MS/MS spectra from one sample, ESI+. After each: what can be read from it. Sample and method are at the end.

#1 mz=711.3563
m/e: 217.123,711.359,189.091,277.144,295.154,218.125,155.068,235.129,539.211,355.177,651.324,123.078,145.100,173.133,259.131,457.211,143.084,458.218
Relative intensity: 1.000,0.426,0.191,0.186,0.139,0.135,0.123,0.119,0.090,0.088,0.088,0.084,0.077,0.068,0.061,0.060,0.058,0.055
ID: Fragments with one fitting formula: 145.100 C11H13+. Retention time: 8.7 min.

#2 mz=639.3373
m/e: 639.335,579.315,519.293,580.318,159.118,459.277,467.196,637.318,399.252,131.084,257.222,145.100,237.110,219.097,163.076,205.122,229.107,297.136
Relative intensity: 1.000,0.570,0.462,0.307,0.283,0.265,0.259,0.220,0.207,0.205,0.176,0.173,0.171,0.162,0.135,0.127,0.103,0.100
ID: Precursor loses C2H4O2 to 579.315. Fragments with one fitting formula: 145.100 C11H13+, 131.084 C10H11+. Retention time: 8.8 min.

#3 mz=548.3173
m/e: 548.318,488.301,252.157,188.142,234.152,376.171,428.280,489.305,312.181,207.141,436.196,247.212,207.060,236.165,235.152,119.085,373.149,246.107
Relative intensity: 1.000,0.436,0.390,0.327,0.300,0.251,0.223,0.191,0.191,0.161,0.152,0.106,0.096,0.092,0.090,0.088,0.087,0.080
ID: Fragments with one fitting formula: 119.085 C9H11+. Retention time: 8.9 min.

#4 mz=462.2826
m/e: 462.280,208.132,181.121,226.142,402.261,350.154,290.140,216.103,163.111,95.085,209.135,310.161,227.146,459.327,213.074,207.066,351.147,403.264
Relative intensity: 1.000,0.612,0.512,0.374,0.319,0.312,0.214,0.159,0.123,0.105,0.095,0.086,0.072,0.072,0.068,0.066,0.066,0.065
label: C24H41NNaO6+ (precursor),C12H18NO2+,C11H17O2+,C12H20NO3+,-,C16H25NNaO6+,-,-,C11H15O+,C7H11+,-,C14H25NNaO5+,-,-,C10H13O5+,-,-,-
ID: Ion formula probably C24H41NNaO6+. (p = 0.60). Retention time: 8.9 min.

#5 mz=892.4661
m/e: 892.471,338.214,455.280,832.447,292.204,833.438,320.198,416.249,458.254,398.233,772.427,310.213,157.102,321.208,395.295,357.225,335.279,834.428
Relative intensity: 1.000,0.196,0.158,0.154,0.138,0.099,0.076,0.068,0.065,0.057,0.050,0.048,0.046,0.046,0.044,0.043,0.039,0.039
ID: Not annotated. Retention time: 9.0 min.

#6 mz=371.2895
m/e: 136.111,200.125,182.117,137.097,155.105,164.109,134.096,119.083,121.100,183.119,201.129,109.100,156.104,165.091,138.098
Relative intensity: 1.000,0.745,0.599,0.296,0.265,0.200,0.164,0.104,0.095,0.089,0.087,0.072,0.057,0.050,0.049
label: C9H14N+,-,C10H16NO2+,-,-,-,C9H12N+,-,C9H13+,-,-,C8H13+,-,C10H13O2+,-
ID: Ion formula probably C20H39N2O4+. This ion alone may not settle the call. (p = 0.74). Retention time: 9.0 min.

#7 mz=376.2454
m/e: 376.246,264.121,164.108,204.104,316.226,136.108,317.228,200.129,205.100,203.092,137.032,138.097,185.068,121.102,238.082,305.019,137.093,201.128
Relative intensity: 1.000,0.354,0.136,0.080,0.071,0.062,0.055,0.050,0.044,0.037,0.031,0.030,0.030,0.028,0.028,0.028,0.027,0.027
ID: Ion formula probably C20H35NNaO4+. This scan alone may not settle the call. Retention time: 9.0 min.

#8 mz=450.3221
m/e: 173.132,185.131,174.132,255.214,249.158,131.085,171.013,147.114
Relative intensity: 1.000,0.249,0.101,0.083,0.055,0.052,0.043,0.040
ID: Fragments with one fitting formula: 173.132 C13H17+, 131.085 C10H11+. Retention time: 9.0 min.

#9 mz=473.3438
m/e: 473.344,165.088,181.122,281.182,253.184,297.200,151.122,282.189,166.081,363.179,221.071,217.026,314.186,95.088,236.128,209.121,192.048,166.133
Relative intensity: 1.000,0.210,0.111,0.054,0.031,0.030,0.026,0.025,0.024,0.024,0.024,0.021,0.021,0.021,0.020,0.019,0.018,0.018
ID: Fragments with one fitting formula: 166.133 C9H16N3+, 151.122 C9H15N2+. Retention time: 9.1 min.

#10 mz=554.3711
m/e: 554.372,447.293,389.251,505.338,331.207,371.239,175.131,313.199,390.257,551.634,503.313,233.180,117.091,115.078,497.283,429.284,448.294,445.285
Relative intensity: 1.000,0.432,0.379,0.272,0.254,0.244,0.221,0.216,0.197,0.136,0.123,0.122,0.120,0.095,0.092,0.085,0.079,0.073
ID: Fragments with one fitting formula: 117.091 C6H13O2+. Retention time: 9.4 min.

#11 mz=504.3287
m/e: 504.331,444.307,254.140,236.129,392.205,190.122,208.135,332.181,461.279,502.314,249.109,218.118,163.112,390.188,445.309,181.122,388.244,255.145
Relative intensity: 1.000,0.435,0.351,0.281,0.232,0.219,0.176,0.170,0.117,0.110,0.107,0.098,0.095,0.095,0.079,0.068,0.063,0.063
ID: Precursor loses C2H4O2 to 444.307. Retention time: 9.5 min.

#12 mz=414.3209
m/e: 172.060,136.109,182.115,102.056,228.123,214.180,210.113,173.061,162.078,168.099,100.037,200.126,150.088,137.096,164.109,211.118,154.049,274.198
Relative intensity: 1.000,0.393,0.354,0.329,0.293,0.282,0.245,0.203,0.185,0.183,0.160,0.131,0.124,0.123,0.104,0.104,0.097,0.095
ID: Fragments with one fitting formula: 137.096 C9H13O+. Retention time: 9.6 min.

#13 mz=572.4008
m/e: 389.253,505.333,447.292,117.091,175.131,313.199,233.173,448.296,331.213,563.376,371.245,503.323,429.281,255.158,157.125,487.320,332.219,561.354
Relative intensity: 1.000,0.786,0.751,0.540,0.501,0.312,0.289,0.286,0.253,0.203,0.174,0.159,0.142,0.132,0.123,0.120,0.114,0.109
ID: Fragments with one fitting formula: 117.091 C6H13O2+. Retention time: 9.7 min.

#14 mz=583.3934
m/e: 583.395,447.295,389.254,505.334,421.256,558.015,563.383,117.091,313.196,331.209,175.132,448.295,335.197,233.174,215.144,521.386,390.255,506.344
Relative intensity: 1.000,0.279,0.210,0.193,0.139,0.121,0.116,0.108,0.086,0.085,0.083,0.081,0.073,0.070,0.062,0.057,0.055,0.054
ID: Fragments with one fitting formula: 117.091 C6H13O2+. Retention time: 9.7 min.

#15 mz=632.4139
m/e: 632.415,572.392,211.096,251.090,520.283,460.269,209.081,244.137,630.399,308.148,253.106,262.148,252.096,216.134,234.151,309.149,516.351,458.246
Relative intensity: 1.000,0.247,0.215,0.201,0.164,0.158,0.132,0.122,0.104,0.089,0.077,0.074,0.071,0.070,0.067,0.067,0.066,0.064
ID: Ion formula probably C36H58NO8+. Retention time: 10.0 min.

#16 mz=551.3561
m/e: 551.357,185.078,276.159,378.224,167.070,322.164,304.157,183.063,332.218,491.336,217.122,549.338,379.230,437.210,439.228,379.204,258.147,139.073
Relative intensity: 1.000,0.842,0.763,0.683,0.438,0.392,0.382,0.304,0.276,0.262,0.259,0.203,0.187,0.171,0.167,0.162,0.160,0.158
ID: Fragments with one fitting formula: 167.070 C9H11O3+. Retention time: 10.1 min.

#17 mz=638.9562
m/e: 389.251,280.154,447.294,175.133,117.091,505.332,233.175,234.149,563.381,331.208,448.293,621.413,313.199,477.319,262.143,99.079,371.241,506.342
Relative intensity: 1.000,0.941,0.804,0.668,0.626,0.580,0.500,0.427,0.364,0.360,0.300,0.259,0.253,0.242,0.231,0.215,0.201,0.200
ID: Fragments with one fitting formula: 117.091 C6H13O2+. Retention time: 10.2 min.

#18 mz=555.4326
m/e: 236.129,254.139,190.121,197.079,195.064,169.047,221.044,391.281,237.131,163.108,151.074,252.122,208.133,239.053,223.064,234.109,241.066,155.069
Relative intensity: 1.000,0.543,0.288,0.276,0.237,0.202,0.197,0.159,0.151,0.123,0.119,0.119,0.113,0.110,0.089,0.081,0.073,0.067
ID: Fragments with one fitting formula: 155.069 C8H11O3+. Retention time: 10.4 min.

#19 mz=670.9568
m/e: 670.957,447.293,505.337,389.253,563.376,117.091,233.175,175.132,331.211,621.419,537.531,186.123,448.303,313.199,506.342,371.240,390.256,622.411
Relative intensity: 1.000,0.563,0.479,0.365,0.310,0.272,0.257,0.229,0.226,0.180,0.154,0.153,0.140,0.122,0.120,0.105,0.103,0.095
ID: Not annotated. Retention time: 10.5 min.

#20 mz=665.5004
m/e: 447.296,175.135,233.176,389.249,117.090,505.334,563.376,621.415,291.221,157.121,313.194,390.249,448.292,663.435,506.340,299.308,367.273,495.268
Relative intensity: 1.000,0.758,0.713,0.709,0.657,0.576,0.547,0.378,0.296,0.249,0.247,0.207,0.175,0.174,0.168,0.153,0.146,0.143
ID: Fragments with one fitting formula: 117.090 C6H13O2+. Retention time: 10.6 min.

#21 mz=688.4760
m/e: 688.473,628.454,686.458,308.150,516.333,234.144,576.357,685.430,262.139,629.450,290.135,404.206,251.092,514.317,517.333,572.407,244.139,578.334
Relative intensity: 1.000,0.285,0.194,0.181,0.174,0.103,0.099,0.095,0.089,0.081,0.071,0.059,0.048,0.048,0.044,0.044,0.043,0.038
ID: Precursor loses C2H4O2 to 628.454. Retention time: 10.7 min.

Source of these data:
Source: Cutibacterium acnes
Acquired on: maXis
Preparation in this study: Supernatant freeze-dried, extracted with methanol-water (4:1); UPLC C18 Kinetex 1.7 um 50x2.1 mm, maXis Q-TOF, ESI positive.
Strain: KPA171202
Time: day 8
Medium: BHI broth, anaerobic
Treatment: monoculture
Material: culture supernatant
Extract: methanol-water (4:1)
Data set: C.acnes and S.aureus BHI coculture
Tags: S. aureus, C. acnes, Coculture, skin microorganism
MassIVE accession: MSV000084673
